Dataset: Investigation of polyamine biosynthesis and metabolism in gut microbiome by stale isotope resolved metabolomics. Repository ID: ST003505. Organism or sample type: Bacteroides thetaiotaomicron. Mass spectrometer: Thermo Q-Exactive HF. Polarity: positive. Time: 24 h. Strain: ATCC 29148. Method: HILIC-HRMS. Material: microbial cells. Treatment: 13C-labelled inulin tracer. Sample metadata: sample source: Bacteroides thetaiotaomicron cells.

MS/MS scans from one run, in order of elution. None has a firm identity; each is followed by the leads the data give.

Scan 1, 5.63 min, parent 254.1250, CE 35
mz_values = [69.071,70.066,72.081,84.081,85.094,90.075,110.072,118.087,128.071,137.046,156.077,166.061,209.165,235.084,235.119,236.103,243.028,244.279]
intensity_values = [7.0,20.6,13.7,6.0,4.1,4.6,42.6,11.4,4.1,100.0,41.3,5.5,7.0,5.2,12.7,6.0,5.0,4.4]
annotation = ["C5H9+ loss of C5H7N5O3","C4H8N+ loss of C6H8N4O3","C4H10N+ loss of C6H6N4O3","C5H10N+ loss of C5H6N4O3","","","C5H8N3+ loss of C5H8N2O3","C5H12NO2+ loss of C5H4N4O","C6H10NO2+ loss of C4H6N4O","C5H5N4O+ loss of C5H11NO2","C6H10N3O2+ loss of C4H6N2O","C7H8N3O2+ loss of C3H8N2O","","","","","",""]
Result: Tentatively Didanosine, O=c1nc[nH]c2c1ncn2C1CCC(CO)O1 (C10H12N4O3, [M+NH4]+). Confidence 0.52.
Possible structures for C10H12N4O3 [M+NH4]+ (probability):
- Didanosine, O=c1nc[nH]c2c1ncn2C1CCC(CO)O1 (0.52)
- something else (0.48)

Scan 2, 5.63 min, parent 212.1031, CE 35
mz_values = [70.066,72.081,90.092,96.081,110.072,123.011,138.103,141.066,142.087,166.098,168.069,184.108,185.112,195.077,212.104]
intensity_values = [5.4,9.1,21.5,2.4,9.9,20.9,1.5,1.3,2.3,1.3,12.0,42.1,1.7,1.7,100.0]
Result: Mass differences fit CO to 184.108. Small ions: 142.087 C7H12NO2+, 110.072 C5H8N3+, 96.081 C6H10N+, 90.092 C4H12NO+, 72.081 C4H10N+, 70.066 C4H8N+. Possible markers: 110.072 (histidine immonium). No formula scored well. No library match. The spectrum may be mixed.

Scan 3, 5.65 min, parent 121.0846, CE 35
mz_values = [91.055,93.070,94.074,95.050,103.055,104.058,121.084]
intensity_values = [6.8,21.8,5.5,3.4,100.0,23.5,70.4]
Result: No formula scored well. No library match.

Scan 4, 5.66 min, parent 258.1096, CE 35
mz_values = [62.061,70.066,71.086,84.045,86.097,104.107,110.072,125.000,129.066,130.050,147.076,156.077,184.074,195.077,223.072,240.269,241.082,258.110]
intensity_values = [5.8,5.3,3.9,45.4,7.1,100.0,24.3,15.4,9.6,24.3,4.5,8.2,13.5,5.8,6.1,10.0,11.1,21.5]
annotation = ["C2H8NO+ loss of C6H13O5P","C4H8N+ loss of C4H13O6P","","C4H6NO+ loss of C4H15O5P","C5H12N+ loss of C3H9O6P","C5H14NO+ loss of C3H7O5P","","C2H6O4P+ loss of C6H15NO2","","C5H8NO3+ loss of C3H13O3P","","","C5H15NO4P+ loss of C3H6O2","","","","","C8H21NO6P+ precursor"]
Result: Ion formula probably C8H21NO6P+. Confidence 0.75.

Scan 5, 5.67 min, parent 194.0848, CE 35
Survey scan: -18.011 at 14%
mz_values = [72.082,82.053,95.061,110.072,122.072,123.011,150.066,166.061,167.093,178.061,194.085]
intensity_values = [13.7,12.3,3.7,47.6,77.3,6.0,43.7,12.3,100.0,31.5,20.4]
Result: Small ions: 72.082 C4H10N+. No formula scored well. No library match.

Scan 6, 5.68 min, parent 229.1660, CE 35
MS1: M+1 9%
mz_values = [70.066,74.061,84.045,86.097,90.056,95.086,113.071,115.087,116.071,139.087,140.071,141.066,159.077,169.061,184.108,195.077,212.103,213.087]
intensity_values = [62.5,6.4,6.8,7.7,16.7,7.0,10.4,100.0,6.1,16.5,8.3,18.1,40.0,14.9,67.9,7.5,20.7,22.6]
annotation = ["C4H8N+ loss of C6H13N3O2","C3H8NO+ loss of C7H13N3O","C4H6NO+ loss of C6H15N3O","C5H12N+ loss of C5H9N3O2","C3H8NO2+ loss of C7H13N3","C7H11+ loss of C3H10N4O2","C5H9N2O+ loss of C5H12N2O","C5H11N2O+ loss of C5H10N2O","C5H10NO2+ loss of C5H11N3","C7H11N2O+ loss of C3H10N2O","C7H10NO2+ loss of C3H11N3","C6H9N2O2+ loss of C4H12N2","","","C8H14N3O2+ loss of C2H7N","","",""]
Result: Ion formula probably C10H21N4O2+. Likely class: Carboxylic acids and derivatives. Confidence 0.58.

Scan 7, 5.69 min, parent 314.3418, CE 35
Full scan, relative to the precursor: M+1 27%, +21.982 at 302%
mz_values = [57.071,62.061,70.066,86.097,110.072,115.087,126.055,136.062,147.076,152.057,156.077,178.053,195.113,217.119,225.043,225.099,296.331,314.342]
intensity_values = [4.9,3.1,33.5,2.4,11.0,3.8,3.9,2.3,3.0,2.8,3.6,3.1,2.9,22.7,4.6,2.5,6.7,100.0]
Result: Ion formula probably C20H44NO+.

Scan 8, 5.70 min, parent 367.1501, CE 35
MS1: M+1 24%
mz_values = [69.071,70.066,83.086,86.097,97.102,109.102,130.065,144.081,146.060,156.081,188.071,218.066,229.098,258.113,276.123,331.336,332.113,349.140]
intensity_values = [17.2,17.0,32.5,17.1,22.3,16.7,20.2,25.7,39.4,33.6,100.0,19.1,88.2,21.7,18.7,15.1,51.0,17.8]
annotation = ["C5H9+","C4H8N+","C6H11+","C5H12N+","C7H13+","C8H13+","C9H8N+","C10H10N+","C9H8NO+","C11H10N+","C11H10NO2+ loss of C6H13NO5","C8H12NO6+ loss of C9H11NO","C13H13N2O2+ loss of C4H10O5","C15H16NO3+ loss of C2H7NO4","C15H18NO4+ loss of C2H5NO3","","","C17H21N2O6+ loss of H2O"]
Result: Likely 1-beta-D-Glucopyranosyl-L-tryptophan, NC(Cc1cn(C2OC(CO)C(O)C(O)C2O)c2ccccc12)C(=O)O or a close isomer (C17H22N2O7, [M+H]+). Confidence 0.81.
Possible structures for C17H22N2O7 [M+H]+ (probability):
- Tryptophan 2-C-mannoside, NC(Cc1c(C2OC(CO)C(O)C(O)C2O)[nH]c2ccccc12)C(=O)O (0.30)
- 1-beta-D-Glucopyranosyl-L-tryptophan, NC(Cc1cn(C2OC(CO)C(O)C(O)C2O)c2ccccc12)C(=O)O (0.22)
- O=C(O)C1Cc2c([nH]c3ccccc23)C(C(O)C(O)C(O)C(O)CO)N1 (0.03)
- something else (0.45)

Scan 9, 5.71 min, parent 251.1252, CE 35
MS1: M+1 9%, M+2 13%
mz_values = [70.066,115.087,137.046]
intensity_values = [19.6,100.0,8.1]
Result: Tentative formulas, best first: C10H15N6O2+ (score 0.59, explains 93%). Assuming C10H15N6O2+: fragments: 137.046 C5H5N4O+, 115.087 C5H11N2O+, 70.066 C4H8N+. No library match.

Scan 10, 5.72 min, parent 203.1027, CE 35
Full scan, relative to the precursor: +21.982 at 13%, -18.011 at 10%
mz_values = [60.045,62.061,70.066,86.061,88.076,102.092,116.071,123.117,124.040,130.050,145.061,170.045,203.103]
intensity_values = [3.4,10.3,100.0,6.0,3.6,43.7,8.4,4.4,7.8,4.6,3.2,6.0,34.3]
annotation = ["","C2H8NO+ loss of C6H7NO3","C4H8N+ loss of C4H7NO4","C4H8NO+ loss of C4H7NO3","","C5H12NO+ loss of C3H3NO3","C5H10NO2+ loss of C3H5NO2","","C6H6NO2+ loss of C2H9NO2","C5H8NO3+ loss of C3H7NO","","","C8H15N2O4+ precursor"]
Result: C8H15N2O4+; most likely C8H14N2O4 as [M+H]+. No structure assigned. Confidence 0.72.
Possible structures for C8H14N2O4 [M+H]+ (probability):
- Ser-Pro, NC(CO)C(=O)N1CCCC1C(=O)O (0.41)
- something else (0.59)

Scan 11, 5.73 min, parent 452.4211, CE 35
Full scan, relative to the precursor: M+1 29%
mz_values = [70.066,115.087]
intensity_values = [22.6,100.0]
annotation = ["C4H8N+","C5H11N2O+"]
Result: Ion formula probably C27H54N3O2+. Confidence 0.71.

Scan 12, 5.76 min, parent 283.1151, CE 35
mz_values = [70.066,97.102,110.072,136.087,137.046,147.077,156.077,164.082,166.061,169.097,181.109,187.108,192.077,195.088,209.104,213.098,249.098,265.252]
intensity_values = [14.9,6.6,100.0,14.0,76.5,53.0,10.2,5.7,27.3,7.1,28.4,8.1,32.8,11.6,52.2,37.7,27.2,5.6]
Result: Small ions: 166.061 C7H8N3O2+, 164.082 C8H10N3O+, 156.077 C6H10N3O2+, 147.077 C5H11N2O3+, 137.046 C5H5N4O+, 136.087 C7H10N3+, 110.072 C5H8N3+, 97.102 C7H13+, 70.066 C4H8N+. Possible markers: 110.072 (histidine immonium). Tentative formulas, best first: C10H15N6O4+ (score 0.33, explains 83%). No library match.

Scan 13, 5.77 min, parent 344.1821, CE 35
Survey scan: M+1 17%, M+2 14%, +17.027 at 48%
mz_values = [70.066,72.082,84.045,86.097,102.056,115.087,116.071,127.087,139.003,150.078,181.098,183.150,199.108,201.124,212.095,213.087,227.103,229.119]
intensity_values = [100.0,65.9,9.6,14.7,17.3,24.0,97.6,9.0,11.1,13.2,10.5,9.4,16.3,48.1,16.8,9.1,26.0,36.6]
annotation = ["C4H8N+","C4H10N+","C4H6NO+","C5H12N+","C4H8NO2+","C5H11N2O+","C5H10NO2+","C6H11N2O+","","C5H12NO4+ loss of C10H14N2O2","C9H13N2O2+ loss of C6H13NO4","C10H19N2O+ loss of C5H7NO5","C9H15N2O3+ loss of C6H11NO3","C9H17N2O3+ loss of C6H9NO3","C13H12N2O+•","","C10H15N2O4+ loss of C5H11NO2","C10H17N2O4+ loss of C5H9NO2"]
Result: C15H26N3O6+; most likely C15H25N3O6 as [M+H]+. No structure assigned. Likely class: Carboxylic acids and derivatives. Confidence 0.87.

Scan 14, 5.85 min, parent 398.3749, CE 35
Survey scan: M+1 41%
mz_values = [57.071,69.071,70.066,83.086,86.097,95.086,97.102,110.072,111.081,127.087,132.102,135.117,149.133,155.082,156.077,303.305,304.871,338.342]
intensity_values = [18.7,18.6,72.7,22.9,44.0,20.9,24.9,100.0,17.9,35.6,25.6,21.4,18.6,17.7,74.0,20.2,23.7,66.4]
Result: Small ions: 156.077 C6H10N3O2+, 155.082 C7H11N2O2+, 149.133 C11H17+, 135.117 C10H15+, 132.102 C6H14NO2+, 127.087 C6H11N2O+, 111.081 C7H11O+, 110.072 C5H8N3+, 97.102 C7H13+, 95.086 C7H11+, 86.097 C5H12N+, 83.086 C6H11+, 70.066 C4H8N+, 69.071 C5H9+, 57.071 C4H9+. Possible markers: 110.072 (histidine immonium), 86.097 (leucine or isoleucine immonium), 70.066 (proline immonium). Tentative formulas, best first: C23H48N3O2+ (score 0.19, explains 92%). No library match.

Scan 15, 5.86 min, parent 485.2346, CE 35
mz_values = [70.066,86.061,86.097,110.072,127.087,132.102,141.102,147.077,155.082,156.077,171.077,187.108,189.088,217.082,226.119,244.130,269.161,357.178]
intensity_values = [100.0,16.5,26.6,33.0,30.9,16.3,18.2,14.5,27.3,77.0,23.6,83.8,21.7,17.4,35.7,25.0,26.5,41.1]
annotation = ["C4H8N+","C4H8NO+","C5H12N+","C5H8N3+","C6H11N2O+","C6H14NO2+","C7H13N2O+","C5H11N2O3+","C7H11N2O2+","C6H10N3O2+","C7H11N2O3+","C8H15N2O3+","C7H13N2O4+","C8H13N2O5+","","C10H18N3O4+","","C15H25N4O6+ loss of C5H8N2O2"]
Result: C20H33N6O8+; most likely C20H32N6O8 as [M+H]+. No structure assigned. Likely class: Polypeptides. Confidence 0.89.
